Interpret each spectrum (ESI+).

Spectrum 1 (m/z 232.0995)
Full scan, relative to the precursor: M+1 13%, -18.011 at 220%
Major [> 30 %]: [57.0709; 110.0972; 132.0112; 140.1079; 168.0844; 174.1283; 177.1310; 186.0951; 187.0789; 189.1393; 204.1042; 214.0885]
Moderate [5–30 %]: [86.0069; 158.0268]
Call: Tentative composition C10H18NO3S+. Retention time: 651 s. CE 30.
Candidates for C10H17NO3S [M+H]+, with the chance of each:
CCCCCC(=O)C1NC(C(=O)O)CS1 (in silico) (0.15)
other (0.85)
Fragment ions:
57.0709: C4H9+
86.0069: C3H4NS+
110.0972: C7H12N+
132.0112: C4H6NO2S+
140.1079: C8H14NO+ loss of C2H4O2S
158.0268: C6H8NO2S+ loss of C4H10O
168.0844: C9H14NS+ loss of CH2O2 + H2O
186.0951: C9H16NOS+ loss of CH2O2
187.0789: C9H15O2S+ loss of CH3NO

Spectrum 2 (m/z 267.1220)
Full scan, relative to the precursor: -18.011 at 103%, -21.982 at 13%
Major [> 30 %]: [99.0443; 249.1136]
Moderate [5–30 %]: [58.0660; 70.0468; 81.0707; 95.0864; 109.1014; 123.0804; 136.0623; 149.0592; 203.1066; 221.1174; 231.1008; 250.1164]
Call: Likely formula C14H18O5 ([M+H]+, ion C14H19O5+). Retention time: 663 s. CE 30.
Fragment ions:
81.0707: C6H9+
95.0864: C7H11+
99.0443: C5H7O2+
109.1014: C8H13+
123.0804: C8H11O+
149.0592: C9H9O2+
203.1066: C13H15O2+ loss of CH2O2 + H2O
221.1174: C13H17O3+ loss of CH2O2
249.1136: C14H17O4+ loss of H2O

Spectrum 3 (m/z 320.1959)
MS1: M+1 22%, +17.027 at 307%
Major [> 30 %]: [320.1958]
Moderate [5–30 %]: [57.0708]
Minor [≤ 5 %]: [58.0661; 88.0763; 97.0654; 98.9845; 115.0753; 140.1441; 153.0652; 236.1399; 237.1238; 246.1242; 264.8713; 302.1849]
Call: Small ions: 140.1441 C9H18N+, 97.0654 C6H9O+, 88.0763 C4H10NO+. No confident formula. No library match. Retention time: 677 s. CE 30.

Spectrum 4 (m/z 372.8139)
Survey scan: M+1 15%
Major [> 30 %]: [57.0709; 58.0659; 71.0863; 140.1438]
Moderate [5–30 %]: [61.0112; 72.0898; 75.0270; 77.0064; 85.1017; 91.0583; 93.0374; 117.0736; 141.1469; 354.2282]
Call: Small ions: 140.1438 C9H18N+, 85.1017 C6H13+, 71.0863 C5H11+. No confident formula. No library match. Retention time: 695 s. CE 30.

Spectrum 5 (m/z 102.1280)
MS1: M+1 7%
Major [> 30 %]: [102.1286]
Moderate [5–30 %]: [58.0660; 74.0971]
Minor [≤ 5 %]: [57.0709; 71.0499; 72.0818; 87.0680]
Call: [M+H]+ of C6H15N, probably Triethylamine, CCN(CC)CC. Likely class: Organonitrogen compounds. Retention time: 707 s. CE 30.
Candidates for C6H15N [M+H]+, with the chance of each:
Triethylamine, CCN(CC)CC (0.77)
other (0.23)
Fragment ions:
57.0709: C4H9+ loss of C2H7N
58.0660: C3H8N+ loss of C3H8
72.0818: C4H10N+ loss of C2H6
74.0971: C4H12N+ loss of C2H4
102.1286: C6H16N+ precursor

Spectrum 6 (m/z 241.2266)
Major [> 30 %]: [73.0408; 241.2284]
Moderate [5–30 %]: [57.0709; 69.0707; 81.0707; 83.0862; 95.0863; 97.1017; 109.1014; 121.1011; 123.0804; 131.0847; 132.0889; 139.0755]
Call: Tentative composition C14H29N2O+. This scan alone may not settle the call. Retention time: 719 s. CE 30.
Fragment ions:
57.0709: C4H9+
69.0707: C5H9+
73.0408: C2H5N2O+
81.0707: C6H9+
83.0862: C6H11+
95.0863: C7H11+
97.1017: C7H13+
109.1014: C8H13+
121.1011: C9H13+
123.0804: C8H11O+
241.2284: C14H29N2O+ precursor

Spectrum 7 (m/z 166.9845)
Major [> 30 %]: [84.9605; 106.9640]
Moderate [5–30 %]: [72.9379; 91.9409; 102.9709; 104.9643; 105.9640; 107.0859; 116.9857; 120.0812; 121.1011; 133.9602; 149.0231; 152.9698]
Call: Reads as inorganic or metal-containing ion. Retention time: 721 s. CE 30.

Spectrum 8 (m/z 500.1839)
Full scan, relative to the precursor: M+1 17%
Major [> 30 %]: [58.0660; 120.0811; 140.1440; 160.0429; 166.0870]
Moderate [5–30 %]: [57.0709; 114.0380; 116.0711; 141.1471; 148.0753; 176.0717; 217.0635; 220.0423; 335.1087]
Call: Likely formula C25H29N3O6S ([M+H]+, ion C25H30N3O6S+). Likely class: Carboxylic acids and derivatives. Retention time: 731 s. CE 30.
Candidates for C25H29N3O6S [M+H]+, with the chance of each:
CC1(C)SC(C(NC(=O)Cc2ccccc2)C(=O)NC(Cc2ccccc2)C(=O)O)NC1C(=O)O (in silico) (0.23)
other (0.77)
Fragment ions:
57.0709: C4H9+
58.0660: C3H8N+
114.0380: C5H8NS+
116.0711: C5H10NO2+
120.0811: C8H10N+
140.1440: C9H18N+
148.0753: C9H10NO+
160.0429: C6H10NO2S+
166.0870: C9H12NO2+
176.0717: C10H10NO2+
335.1087: C24H15O2+

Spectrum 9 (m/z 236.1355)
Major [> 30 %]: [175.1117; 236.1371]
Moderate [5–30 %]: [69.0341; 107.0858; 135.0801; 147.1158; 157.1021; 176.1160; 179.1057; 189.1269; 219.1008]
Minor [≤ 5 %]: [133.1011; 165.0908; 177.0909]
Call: Likely formula C14H18O3 ([M+H]+, ion C14H19O3+). What was isolated is the M+1 isotope of that ion. Retention time: 752 s. CE 30.

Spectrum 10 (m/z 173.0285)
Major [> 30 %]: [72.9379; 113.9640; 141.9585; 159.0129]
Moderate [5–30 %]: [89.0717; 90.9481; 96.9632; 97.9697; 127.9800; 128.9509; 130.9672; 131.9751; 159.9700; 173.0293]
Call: Reads as inorganic or metal-containing ion. Retention time: 759 s. CE 30.

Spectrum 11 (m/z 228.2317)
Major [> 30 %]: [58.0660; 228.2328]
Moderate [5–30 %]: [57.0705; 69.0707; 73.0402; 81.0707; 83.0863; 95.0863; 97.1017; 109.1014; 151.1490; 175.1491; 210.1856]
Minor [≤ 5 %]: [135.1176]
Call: Likely formula C14H29NO ([M+H]+, ion C14H30NO+). Retention time: 760 s. CE 30.
Fragment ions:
57.0705: C4H9+
58.0660: C3H8N+
69.0707: C5H9+
81.0707: C6H9+
83.0863: C6H11+
95.0863: C7H11+
97.1017: C7H13+
109.1014: C8H13+
151.1490: C11H19+ loss of C3H11NO
228.2328: C14H30NO+ precursor

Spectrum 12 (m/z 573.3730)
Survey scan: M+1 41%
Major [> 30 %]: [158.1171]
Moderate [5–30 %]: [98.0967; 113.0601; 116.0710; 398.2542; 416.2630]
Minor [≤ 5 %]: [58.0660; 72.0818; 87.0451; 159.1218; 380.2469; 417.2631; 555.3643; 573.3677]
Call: Tentatively CCC1OC(=O)C(C)C(O)C(C)C(OC2OC(C)CC(N(C)C)C2O)C(C)(O)CC(C)C(=N)C(CO)=CC1(C)O or a related isomer (C29H52N2O9, [M+H]+). Likely class: Organooxygen compounds. Retention time: 766 s. CE 30.
Fragment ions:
98.0967: C6H12N+
113.0601: C6H9O2+
116.0710: C5H10NO2+
158.1171: C8H16NO2+
398.2542: C21H36NO6+

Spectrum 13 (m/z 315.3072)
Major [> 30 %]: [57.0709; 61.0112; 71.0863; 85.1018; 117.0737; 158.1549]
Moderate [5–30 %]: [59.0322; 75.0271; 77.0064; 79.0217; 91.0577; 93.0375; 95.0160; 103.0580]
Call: Possibly a dimer of the ion at 158.1549. Small ions: 85.1018 C6H13+, 71.0863 C5H11+. No confident formula. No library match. Retention time: 767 s. CE 30.

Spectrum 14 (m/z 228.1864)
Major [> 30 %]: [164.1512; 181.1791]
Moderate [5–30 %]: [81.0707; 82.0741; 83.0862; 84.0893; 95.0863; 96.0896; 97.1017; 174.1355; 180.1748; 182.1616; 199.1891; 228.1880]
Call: No confident formula. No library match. Retention time: 774 s. CE 30.

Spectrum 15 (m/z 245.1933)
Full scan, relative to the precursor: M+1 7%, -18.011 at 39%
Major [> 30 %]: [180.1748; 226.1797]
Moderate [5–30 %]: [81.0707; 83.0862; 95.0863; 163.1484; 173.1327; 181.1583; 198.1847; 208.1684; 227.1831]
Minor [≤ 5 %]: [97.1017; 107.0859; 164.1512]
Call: Ion formula C13H26NO3+; adduct and structure open. What was isolated is the M+1 isotope of that ion. Retention time: 778 s. CE 30.

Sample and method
Species: Homo sapiens
MS platform: Agilent 6545 QTOF
Sample: strain: MDA-MB-231; genotype: KDM2B knockdown (shKDM2B); material: breast cancer cells; extract: 80% methanol; chromatography: Reversed phase; Agilent InfityLab Poroshell 120 SB-C18 (100 x 2.1mm, 2.7um)
Project: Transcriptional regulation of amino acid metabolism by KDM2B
